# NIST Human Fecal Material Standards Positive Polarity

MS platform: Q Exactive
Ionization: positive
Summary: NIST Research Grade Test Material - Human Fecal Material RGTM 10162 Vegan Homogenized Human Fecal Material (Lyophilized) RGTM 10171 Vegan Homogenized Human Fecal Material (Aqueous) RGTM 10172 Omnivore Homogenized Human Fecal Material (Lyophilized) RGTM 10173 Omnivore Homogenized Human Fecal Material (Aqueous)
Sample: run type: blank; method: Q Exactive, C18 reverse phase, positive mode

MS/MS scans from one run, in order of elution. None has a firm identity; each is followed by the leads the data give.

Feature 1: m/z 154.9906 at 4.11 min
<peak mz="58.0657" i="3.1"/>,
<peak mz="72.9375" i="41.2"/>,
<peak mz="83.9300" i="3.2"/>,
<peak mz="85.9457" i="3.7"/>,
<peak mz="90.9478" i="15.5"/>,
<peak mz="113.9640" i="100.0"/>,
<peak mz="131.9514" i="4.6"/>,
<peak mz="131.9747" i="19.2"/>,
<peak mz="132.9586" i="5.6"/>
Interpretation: Reads as inorganic or metal-containing ion. (p = 0.80)

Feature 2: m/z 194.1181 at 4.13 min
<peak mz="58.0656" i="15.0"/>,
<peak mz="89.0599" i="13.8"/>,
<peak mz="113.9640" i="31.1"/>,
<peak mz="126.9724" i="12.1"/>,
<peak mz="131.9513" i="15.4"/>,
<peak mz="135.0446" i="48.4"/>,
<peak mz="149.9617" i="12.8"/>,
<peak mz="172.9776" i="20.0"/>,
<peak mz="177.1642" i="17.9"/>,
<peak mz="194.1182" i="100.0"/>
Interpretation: C11H16NO2+; most likely C11H15NO2 as [M+H]+. No structure assigned.

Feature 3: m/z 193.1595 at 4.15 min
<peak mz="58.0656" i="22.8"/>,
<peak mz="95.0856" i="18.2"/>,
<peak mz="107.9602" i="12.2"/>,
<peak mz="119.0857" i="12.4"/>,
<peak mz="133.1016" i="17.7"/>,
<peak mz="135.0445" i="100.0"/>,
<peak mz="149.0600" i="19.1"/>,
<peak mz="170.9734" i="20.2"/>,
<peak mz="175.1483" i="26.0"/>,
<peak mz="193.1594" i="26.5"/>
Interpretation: The ion is C13H21O+. A better scan would help confirm this. Some main peaks are unassigned, so the spectrum may be mixed.

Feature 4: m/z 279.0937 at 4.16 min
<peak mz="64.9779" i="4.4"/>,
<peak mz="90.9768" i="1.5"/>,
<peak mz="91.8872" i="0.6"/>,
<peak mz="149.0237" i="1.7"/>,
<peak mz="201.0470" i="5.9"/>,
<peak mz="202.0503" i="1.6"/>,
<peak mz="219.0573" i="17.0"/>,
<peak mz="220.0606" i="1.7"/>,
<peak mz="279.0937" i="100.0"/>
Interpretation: Best ion formula, uncertain: C18H16OP+.

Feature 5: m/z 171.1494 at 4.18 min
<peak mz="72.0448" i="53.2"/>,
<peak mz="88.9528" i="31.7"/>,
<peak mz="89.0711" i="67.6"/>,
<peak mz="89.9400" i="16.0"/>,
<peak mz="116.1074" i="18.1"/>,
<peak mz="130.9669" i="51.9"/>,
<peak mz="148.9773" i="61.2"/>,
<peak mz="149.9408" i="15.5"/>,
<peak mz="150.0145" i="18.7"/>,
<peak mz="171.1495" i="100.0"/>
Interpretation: Tentatively 3-Cyclohexyl-1,1-dimethylurea, CN(C)C(=O)NC1CCCCC1 or a related isomer (C9H18N2O, [M+H]+). Some main peaks are unassigned, so the spectrum may be mixed.

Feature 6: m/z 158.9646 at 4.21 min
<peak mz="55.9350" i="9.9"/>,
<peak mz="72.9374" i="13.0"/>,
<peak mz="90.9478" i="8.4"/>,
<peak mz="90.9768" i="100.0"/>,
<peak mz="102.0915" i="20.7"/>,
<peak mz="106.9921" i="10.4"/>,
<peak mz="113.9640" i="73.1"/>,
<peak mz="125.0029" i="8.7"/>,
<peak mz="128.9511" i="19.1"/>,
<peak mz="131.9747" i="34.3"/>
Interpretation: Reads as inorganic or metal-containing ion. (p = 0.80)

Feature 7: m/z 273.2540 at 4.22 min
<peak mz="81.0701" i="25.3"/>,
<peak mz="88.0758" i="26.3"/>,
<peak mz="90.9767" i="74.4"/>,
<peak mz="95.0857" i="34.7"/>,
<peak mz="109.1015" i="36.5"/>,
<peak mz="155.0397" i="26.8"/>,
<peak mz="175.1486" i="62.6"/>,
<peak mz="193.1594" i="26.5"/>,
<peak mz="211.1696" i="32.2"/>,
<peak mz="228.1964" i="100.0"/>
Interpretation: Best ion formula, uncertain: C15H33N2O2+. A better scan would help confirm this. Some main peaks are unassigned, so the spectrum may be mixed.

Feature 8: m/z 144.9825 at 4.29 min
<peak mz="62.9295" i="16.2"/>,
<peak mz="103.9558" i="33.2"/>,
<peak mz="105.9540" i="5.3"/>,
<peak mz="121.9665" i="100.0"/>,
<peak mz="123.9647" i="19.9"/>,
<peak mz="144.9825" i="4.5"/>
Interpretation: Reads as inorganic or metal-containing ion. (p = 0.80)

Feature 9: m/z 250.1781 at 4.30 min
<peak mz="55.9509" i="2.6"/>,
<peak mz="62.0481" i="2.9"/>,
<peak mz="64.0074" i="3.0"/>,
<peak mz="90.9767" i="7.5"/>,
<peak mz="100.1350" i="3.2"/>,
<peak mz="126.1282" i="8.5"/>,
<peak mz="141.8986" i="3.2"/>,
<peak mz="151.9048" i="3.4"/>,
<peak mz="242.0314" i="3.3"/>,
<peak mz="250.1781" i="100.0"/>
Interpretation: The ion is C13H25NNaO2+. This ion alone may not settle the call.

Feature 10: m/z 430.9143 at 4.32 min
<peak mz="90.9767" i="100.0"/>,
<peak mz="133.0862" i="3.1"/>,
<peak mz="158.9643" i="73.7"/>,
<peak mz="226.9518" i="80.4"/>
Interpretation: Likely salt cluster ion: C6H6O12Na7+. (p = 0.84)

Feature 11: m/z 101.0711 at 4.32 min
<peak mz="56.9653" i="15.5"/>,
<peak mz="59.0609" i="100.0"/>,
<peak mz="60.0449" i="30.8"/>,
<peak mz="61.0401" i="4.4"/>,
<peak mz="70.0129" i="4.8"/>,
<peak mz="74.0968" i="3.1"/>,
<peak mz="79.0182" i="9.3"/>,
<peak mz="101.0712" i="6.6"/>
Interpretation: Best ion formula, uncertain: C4H9N2O+. (p = 0.88)

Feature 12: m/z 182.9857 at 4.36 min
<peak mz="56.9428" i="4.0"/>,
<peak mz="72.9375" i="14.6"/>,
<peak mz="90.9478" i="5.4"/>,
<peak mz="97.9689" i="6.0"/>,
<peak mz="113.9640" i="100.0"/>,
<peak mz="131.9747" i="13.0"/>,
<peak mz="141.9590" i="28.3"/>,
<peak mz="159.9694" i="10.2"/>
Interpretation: Reads as inorganic or metal-containing ion. (p = 0.80)

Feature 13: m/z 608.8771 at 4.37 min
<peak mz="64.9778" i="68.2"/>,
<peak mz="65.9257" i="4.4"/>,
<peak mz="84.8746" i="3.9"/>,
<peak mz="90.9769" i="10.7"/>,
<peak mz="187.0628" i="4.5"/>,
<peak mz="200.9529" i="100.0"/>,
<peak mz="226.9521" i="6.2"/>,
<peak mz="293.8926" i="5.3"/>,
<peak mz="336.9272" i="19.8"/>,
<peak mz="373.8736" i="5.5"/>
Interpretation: Reads as inorganic or metal-containing ion. (p = 0.80)

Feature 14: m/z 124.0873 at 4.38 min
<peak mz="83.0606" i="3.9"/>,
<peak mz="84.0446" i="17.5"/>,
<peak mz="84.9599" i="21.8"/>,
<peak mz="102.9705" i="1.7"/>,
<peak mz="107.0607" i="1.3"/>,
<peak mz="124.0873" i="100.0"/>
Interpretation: Best ion formula, uncertain: C6H10N3+. This spectrum alone may not be enough to confirm it.

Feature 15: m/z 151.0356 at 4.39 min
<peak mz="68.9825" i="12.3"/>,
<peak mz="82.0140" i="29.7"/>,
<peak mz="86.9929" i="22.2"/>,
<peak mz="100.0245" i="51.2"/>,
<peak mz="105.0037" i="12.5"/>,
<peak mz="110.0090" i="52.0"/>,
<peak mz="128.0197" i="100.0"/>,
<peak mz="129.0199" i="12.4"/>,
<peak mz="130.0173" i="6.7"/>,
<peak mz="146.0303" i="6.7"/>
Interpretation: Likely magnesium adduct ion: MgC5H7N2O2+. (p = 0.79)

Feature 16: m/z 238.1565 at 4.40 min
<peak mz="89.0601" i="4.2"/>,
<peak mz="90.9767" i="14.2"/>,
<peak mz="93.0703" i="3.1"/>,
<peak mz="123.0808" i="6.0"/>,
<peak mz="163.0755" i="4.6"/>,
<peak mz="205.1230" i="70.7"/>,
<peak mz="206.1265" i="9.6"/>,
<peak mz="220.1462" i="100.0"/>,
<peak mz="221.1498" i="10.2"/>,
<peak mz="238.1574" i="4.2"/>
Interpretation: Tentative formulas, best first: C10H25NO3P+ (64% of fragment height). Top candidate: [M+H]+ of C10H24NO3P. Mass differences fit H2O to 220.1462. By mass alone: 123.0808 C8H11O+.

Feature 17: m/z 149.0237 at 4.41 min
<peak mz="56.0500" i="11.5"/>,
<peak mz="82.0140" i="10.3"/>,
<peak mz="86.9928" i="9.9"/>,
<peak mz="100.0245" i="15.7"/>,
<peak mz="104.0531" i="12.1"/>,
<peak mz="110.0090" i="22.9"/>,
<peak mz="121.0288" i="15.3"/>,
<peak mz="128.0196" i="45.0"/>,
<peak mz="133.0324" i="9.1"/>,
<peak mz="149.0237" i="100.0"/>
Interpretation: The ion is C8H5O3+. A better scan would help confirm this.

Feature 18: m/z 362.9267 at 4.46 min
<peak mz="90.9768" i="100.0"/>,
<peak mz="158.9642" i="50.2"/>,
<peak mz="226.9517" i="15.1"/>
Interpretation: Likely salt cluster ion: C5H5O10Na6+. (p = 0.94)

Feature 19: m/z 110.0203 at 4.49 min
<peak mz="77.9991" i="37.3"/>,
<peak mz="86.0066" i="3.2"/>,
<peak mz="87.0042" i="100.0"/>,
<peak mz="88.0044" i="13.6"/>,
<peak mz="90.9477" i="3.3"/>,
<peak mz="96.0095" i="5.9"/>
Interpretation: Likely magnesium adduct ion: MgC2H4N3O+. A better scan would help confirm this. (p = 0.89)

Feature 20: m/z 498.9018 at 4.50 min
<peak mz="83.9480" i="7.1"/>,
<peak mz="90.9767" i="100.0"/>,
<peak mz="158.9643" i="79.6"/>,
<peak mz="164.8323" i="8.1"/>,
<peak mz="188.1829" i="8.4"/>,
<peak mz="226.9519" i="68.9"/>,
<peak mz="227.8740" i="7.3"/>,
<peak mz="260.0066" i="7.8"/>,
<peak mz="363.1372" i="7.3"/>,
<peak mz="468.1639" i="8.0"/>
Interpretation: Likely salt cluster ion: C7H3O10F6Na6+. (p = 0.96)

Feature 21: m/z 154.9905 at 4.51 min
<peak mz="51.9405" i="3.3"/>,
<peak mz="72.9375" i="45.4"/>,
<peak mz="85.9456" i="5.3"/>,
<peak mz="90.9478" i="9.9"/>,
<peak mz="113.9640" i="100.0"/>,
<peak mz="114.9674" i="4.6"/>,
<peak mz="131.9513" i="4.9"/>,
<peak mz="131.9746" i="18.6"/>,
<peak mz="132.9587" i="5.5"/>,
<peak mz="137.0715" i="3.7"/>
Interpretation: Reads as inorganic or metal-containing ion. (p = 0.80)

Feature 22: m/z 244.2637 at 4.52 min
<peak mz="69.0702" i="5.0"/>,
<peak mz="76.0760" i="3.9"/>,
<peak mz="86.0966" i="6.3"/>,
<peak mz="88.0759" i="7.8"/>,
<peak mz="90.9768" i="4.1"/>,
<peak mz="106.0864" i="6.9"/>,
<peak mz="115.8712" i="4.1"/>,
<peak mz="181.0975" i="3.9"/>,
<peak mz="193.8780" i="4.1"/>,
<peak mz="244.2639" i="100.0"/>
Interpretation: C15H34NO+; most likely C15H33NO as [M+H]+. No structure assigned.

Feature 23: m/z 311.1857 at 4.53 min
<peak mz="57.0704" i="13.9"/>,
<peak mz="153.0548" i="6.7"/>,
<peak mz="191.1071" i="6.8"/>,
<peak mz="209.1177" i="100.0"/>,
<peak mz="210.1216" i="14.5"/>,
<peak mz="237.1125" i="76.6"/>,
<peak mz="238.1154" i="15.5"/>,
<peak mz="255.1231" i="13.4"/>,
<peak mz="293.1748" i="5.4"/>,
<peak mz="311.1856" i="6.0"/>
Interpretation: C17H27O5+; most likely C17H26O5 as [M+H]+. No structure assigned. (p = 0.81)

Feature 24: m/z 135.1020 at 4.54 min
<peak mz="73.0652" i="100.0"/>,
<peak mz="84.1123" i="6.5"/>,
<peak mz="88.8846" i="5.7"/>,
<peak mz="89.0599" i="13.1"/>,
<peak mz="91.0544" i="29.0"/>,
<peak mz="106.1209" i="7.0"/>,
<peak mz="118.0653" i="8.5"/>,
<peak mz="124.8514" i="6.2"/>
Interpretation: Likely 2-(2-Ethoxyethoxy)ethanol, CCOCCOCCO (C6H14O3, [M+H]+). Likely class: Organooxygen compounds. A better scan would help confirm this. (p = 0.78).
Ranked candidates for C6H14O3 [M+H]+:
- 2-(2-Ethoxyethoxy)ethanol, CCOCCOCCO: 0.78
- other: 0.22

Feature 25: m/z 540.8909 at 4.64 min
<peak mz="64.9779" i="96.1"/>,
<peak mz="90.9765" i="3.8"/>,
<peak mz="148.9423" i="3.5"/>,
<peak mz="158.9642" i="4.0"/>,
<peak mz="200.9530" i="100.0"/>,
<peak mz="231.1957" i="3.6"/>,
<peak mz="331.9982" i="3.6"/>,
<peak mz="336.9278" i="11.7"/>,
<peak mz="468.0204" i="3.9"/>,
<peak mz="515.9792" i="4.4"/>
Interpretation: Reads as inorganic or metal-containing ion. (p = 0.80)

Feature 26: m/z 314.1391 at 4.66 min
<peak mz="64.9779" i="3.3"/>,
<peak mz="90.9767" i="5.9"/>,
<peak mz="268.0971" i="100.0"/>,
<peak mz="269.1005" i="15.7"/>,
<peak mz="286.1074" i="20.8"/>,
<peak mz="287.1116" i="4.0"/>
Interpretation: Likely Coumarin 314, CCOC(=O)c1cc2cc3c4c(c2oc1=O)CCCN4CCC3 (C18H19NO4, [M+H]+). Likely class: Coumarins and derivatives. A better scan would help confirm this. (p = 0.84).
Ranked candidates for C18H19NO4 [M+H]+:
- Coumarin 314, CCOC(=O)c1cc2cc3c4c(c2oc1=O)CCCN4CCC3: 0.84
- other: 0.16

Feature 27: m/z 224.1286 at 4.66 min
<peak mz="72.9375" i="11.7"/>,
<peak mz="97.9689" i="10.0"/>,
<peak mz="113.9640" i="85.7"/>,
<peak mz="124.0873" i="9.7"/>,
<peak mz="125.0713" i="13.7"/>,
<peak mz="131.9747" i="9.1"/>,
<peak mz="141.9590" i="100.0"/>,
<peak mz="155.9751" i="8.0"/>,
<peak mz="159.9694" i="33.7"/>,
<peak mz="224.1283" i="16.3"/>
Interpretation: Best ion formula, uncertain: C12H18NO3+. This spectrum alone may not be enough to confirm it. Some main peaks are unassigned, so the spectrum may be mixed.

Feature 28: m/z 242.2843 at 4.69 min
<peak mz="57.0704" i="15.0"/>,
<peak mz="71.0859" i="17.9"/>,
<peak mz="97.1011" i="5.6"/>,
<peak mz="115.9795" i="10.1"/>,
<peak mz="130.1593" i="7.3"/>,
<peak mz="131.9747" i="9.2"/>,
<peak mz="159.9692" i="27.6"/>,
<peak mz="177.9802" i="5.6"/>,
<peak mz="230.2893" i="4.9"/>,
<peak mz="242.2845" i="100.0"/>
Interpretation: The ion is C16H36N+.

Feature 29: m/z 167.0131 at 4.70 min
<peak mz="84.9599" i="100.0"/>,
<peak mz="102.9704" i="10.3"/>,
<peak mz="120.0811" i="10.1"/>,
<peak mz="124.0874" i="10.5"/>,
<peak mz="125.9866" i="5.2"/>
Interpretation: Likely calcium adduct ion: CaC5H7N2O2+. (p = 0.86)

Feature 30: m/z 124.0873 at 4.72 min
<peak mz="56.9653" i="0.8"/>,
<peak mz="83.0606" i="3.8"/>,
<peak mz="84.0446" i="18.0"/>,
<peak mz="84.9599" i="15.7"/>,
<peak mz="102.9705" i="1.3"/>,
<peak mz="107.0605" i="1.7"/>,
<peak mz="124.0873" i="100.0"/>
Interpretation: The ion is C6H10N3+. Possibly formed in the source.

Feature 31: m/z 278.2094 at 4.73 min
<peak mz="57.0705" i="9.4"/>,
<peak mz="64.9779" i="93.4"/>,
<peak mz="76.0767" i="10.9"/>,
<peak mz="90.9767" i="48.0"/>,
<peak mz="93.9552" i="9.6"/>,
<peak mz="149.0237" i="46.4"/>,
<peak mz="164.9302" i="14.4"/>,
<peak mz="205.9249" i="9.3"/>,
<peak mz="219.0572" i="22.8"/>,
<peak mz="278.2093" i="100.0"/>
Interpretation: The ion is C15H29NNaO2+. This ion alone may not settle the call. Some main peaks are unassigned, so the spectrum may be mixed.

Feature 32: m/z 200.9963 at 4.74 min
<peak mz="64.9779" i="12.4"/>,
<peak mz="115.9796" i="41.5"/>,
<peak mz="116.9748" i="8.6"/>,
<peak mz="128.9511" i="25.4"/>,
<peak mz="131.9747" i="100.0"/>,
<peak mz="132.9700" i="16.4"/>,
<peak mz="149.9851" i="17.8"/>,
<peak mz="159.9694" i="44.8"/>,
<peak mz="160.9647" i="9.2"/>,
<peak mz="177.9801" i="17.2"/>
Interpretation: Reads as inorganic or metal-containing ion. (p = 0.80)

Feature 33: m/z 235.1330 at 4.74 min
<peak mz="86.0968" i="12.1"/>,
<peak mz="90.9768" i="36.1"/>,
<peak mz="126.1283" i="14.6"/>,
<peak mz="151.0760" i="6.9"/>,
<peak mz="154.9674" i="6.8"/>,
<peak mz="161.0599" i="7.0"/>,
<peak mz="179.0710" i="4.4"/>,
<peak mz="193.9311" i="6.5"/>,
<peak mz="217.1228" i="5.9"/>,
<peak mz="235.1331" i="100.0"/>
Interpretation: Mass differences fit H2O to 217.1228, C4H8 to 179.0710. By mass alone: 151.0760 C9H11O2+, 126.1283 C8H16N+, 86.0968 C5H12N+. Commonly read as 86.0968 (leucine or isoleucine immonium), though other structures fit.

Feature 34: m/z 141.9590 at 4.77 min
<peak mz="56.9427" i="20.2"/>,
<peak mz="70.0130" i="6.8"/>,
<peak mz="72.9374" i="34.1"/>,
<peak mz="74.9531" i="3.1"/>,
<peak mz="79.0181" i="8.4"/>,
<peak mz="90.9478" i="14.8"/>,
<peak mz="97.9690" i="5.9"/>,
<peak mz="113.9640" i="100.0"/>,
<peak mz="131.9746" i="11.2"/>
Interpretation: Reads as inorganic or metal-containing ion. (p = 0.80)
